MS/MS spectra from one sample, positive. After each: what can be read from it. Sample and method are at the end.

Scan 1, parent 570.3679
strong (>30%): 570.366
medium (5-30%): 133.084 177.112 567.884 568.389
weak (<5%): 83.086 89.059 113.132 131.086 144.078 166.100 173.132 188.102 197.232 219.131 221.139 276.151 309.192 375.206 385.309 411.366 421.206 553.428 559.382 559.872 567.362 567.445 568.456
By mass alone: 173.132 C13H17+, 131.086 C10H11+, 89.059 C4H9O2+, 83.086 C6H11+. Possible markers: 89.059 (polyethylene glycol unit). tR 412 s.

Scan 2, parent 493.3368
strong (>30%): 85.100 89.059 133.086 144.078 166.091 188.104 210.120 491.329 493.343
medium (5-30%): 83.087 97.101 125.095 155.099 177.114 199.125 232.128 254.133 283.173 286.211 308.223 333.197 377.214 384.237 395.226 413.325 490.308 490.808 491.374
Tentative composition C25H49O9+. This scan alone may not settle the call. tR 415 s.

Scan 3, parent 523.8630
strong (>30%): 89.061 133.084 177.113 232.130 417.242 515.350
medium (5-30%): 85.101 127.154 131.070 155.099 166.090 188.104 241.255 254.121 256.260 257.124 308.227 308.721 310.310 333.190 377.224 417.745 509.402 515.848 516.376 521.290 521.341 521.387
By mass alone: 131.070 C6H11O3+, 85.101 C6H13+. tR 414 s.
